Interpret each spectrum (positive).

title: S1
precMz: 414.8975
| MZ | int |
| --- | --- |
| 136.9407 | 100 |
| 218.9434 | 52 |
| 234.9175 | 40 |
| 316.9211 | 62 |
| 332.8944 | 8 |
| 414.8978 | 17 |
Reads as inorganic or metal-containing ion. Estimated probability 0.80. Elutes at 25 s.

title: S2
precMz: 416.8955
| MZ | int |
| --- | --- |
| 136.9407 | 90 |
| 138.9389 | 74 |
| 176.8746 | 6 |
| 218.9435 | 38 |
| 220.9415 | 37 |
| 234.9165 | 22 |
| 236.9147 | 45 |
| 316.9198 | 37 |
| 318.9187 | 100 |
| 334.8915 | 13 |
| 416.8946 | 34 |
Reads as inorganic or metal-containing ion. Estimated probability 0.80. Elutes at 25 s.

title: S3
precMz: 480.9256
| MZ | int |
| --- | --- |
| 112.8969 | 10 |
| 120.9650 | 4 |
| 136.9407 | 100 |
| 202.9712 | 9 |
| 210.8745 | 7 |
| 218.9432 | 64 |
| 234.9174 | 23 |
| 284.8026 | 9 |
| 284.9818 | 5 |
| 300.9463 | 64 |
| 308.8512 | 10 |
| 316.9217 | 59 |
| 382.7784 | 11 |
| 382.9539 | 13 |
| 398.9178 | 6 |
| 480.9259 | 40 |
Reads as inorganic or metal-containing ion. Estimated probability 0.80. Elutes at 25 s.

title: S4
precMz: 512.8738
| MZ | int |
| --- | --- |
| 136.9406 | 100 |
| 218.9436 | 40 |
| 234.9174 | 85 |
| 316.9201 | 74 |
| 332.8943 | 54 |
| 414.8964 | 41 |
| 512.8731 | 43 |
Reads as inorganic or metal-containing ion. Estimated probability 0.80. Elutes at 25 s.

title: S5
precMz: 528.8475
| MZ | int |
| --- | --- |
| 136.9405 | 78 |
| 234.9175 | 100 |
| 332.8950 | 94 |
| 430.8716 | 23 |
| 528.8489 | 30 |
Reads as inorganic or metal-containing ion. Estimated probability 0.80. Elutes at 25 s.

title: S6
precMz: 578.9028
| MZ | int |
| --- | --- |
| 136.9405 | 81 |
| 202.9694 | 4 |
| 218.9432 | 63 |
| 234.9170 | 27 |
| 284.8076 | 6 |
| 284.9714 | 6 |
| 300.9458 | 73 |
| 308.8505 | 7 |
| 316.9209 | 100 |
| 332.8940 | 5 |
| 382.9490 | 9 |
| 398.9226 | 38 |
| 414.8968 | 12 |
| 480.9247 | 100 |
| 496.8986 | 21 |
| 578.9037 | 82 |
Reads as inorganic or metal-containing ion. Estimated probability 0.80. Elutes at 25 s.

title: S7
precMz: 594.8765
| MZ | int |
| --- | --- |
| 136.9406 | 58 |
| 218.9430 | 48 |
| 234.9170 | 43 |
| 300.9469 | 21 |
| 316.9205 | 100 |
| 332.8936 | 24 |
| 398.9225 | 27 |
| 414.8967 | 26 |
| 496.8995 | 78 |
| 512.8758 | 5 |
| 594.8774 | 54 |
Reads as inorganic or metal-containing ion. Estimated probability 0.80. Elutes at 26 s.

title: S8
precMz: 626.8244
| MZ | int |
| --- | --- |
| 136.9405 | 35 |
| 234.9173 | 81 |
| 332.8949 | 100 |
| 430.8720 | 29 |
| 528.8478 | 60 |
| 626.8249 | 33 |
Reads as inorganic or metal-containing ion. Estimated probability 0.80. Elutes at 26 s.

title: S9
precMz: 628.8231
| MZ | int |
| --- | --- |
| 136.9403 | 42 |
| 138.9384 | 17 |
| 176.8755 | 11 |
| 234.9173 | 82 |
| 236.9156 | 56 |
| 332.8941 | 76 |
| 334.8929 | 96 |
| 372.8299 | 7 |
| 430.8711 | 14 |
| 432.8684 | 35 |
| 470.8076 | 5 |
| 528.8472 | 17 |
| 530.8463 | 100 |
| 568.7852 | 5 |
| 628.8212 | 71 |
Reads as inorganic or metal-containing ion. Estimated probability 0.80. Elutes at 26 s.

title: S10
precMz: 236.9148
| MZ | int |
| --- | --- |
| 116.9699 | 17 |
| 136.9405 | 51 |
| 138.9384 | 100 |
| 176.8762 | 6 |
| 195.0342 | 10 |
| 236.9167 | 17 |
Reads as inorganic or metal-containing ion. A better scan would help confirm this. Estimated probability 0.78. Elutes at 27 s.

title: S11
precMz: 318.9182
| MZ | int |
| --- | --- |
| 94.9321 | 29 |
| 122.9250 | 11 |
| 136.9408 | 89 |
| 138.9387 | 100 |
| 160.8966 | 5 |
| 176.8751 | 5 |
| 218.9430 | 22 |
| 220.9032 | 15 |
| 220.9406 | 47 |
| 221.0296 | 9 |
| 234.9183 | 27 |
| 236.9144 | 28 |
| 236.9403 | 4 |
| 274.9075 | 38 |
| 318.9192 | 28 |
Reads as inorganic or metal-containing ion. Estimated probability 0.80. Elutes at 27 s.

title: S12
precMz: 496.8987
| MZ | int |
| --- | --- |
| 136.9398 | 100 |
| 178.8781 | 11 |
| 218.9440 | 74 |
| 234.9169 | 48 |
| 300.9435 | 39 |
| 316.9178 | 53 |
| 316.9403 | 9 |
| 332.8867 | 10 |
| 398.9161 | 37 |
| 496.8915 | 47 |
Reads as inorganic or metal-containing ion. Estimated probability 0.80. Elutes at 28 s.

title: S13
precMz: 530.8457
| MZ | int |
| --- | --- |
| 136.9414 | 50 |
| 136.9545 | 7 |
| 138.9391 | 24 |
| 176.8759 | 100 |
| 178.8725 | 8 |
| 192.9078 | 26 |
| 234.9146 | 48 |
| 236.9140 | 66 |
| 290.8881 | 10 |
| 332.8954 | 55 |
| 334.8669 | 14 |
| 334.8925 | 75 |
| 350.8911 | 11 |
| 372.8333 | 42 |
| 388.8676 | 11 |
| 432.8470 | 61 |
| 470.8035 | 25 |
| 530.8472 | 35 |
Reads as inorganic or metal-containing ion. Estimated probability 0.80. Elutes at 28 s.

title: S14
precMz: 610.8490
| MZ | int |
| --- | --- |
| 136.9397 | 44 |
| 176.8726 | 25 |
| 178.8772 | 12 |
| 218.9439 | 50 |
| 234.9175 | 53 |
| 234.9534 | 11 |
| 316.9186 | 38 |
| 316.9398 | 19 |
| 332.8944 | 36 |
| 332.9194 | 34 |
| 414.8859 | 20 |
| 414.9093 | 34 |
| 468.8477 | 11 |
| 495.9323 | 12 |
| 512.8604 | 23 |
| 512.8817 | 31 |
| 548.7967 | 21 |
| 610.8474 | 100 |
Reads as inorganic or metal-containing ion. A better scan would help confirm this. Estimated probability 0.77. Elutes at 28 s.

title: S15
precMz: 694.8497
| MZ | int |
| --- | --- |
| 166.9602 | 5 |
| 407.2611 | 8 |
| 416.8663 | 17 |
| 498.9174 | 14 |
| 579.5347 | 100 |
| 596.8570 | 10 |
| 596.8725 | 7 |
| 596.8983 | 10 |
Reads as inorganic or metal-containing ion. A better scan would help confirm this. Estimated probability 0.78. Elutes at 29 s.

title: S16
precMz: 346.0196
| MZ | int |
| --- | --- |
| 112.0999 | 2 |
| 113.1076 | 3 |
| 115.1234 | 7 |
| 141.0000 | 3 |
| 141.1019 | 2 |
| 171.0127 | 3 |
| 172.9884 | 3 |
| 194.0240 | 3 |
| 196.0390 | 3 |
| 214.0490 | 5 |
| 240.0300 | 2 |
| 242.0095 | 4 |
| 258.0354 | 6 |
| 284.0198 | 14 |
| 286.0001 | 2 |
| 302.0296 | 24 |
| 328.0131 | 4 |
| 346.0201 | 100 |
Reads as metal adduct ion. Estimated probability 0.65. Elutes at 32 s.

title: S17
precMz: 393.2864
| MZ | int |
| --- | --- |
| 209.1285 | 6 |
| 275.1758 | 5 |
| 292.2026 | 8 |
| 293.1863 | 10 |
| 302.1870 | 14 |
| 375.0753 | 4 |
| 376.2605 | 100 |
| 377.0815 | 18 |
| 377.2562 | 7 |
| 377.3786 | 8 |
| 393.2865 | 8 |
[M+NH4]+ of C21H33N3O3; best candidate, uncertain: CC(C)(C)C(=O)Nc1cc(NC(=O)C(C)(C)C)cc(NC(=O)C(C)(C)C)c1. Estimated probability 0.64. Elutes at 33 s.
Possible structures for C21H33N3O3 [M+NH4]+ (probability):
- CC(C)(C)C(=O)Nc1cc(NC(=O)C(C)(C)C)cc(NC(=O)C(C)(C)C)c1 (0.64)
- N-[3,5-bis(2-methylbutanoylamino)phenyl]-2-methylbutanamide, CCC(C)C(=O)Nc1cc(NC(=O)C(C)CC)cc(NC(=O)C(C)CC)c1 (0.05)
- none of these (0.31)
Annotated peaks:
- 393.2865 C21H37N4O3+ precursor
- 377.2562 C20H33N4O3+ (loss of CH4)
- 376.2605 C21H34N3O3+ (loss of NH3)
- 302.1870 C19H26O3+•
- 293.1863 C16H25N2O3+ (loss of C5H12N2)
- 292.2026 C16H26N3O2+ (loss of C5H11NO)
- 275.1758 C16H23N2O2+ (loss of C5H14N2O)
- 209.1285 C11H17N2O2+ (loss of C10H20N2O)

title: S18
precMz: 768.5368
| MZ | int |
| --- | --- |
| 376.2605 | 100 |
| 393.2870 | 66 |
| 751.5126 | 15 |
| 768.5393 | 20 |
[2M+NH4]+ of C21H33N3O3; best candidate, uncertain: CC(C)(C)C(=O)Nc1cc(NC(=O)C(C)(C)C)cc(NC(=O)C(C)(C)C)c1. This ion alone may not settle the call. Estimated probability 0.58. Elutes at 34 s.
Annotated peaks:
- 768.5393 C42H70N7O6+ precursor
- 751.5126 C42H67N6O6+ (loss of NH3)
- 393.2870 C21H37N4O3+
- 376.2605 C21H34N3O3+

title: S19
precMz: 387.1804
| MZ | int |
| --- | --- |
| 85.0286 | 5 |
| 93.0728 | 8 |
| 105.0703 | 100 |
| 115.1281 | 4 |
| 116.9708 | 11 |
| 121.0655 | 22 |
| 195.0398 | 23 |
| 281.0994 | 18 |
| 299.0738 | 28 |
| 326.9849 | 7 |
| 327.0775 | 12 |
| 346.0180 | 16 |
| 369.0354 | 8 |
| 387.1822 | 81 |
C22H27O6+; most likely C22H26O6 as [M+H]+. No structure assigned. A better scan would help confirm this. Estimated probability 0.71. Elutes at 35 s.
Possible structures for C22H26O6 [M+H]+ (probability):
- Cc1ccc(C2OC3COC(c4ccc(C)cc4)OC3C(C(O)CO)O2)cc1 (0.32)
- Cc1ccc(C2OC3COC(c4ccccc4C)OC3C(C(O)CO)O2)cc1 (0.07)
- Cc1cccc(C2OC3COC(c4cccc(C)c4)OC3C(C(O)CO)O2)c1 (0.04)
- none of these (0.57)
Annotated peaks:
- 387.1822 C22H27O6+ precursor
- 121.0655 C8H9O+
- 105.0703 C8H9+
- 85.0286 C4H5O2+

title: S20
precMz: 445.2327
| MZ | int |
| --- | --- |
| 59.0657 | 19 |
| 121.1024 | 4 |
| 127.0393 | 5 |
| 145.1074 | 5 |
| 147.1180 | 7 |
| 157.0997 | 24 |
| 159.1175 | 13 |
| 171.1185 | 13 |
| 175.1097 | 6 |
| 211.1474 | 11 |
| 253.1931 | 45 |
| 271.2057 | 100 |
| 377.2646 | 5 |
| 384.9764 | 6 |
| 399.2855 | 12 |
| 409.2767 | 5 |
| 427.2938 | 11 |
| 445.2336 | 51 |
Tentative composition C24H33N2O6+. This ion alone may not settle the call. Estimated probability 0.57. Elutes at 35 s.
Annotated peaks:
- 445.2336 C24H33N2O6+ precursor
- 271.2057 C19H27O+ (loss of C5H6N2O5)
- 253.1931 C14H25N2O2+ (loss of C10H8O4)
- 211.1474 C16H19+
- 159.1175 C12H15+
- 147.1180 C11H15+
- 127.0393 C6H7O3+
- 121.1024 C9H13+

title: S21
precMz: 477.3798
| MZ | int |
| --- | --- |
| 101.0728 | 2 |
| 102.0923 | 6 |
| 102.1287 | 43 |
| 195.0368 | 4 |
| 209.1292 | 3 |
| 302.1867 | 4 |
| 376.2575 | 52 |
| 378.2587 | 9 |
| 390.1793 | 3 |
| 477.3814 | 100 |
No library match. Formula candidates: C27H49N4O3+ (score 0.09, explains 68%). Fragments with one fitting formula: 102.1287 C6H16N+, 102.0923 C5H12NO+. Elutes at 36 s.

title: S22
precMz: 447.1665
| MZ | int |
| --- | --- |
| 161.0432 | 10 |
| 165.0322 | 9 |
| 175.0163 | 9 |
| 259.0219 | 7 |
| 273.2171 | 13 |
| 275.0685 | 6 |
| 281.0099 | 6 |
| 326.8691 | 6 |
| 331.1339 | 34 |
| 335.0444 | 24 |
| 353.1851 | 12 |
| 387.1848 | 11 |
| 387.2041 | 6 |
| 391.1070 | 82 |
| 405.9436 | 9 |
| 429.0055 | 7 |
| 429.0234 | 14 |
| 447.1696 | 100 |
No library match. No confident formula. Mass differences fit C4H8 to 391.1070. Elutes at 43 s.

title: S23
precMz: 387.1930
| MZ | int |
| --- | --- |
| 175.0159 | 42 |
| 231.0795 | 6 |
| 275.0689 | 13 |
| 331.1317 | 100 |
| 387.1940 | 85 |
Tentative composition C21H27N2O5+. A better scan would help confirm this. Estimated probability 0.61. Elutes at 45 s.
Annotated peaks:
- 387.1940 C21H27N2O5+ precursor
- 331.1317 C17H19N2O5+ (loss of C4H8)

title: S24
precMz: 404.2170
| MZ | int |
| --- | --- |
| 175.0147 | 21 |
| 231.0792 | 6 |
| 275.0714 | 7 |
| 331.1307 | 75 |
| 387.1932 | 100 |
Reads as metal adduct ion. Estimated probability 0.57. Elutes at 45 s.

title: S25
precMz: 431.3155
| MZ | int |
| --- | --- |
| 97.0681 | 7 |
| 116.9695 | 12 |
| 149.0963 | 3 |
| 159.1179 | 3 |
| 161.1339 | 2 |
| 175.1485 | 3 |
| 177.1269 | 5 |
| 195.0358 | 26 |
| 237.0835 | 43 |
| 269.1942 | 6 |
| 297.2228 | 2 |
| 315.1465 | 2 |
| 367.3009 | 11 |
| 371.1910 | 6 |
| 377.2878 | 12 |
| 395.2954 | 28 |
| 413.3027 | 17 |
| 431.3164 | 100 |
Tentative composition C27H43O4+. A better scan would help confirm this. Elutes at 45 s.

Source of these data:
Organism: Homo sapiens
Material: plasma
Method: QTOF positive mode
Title: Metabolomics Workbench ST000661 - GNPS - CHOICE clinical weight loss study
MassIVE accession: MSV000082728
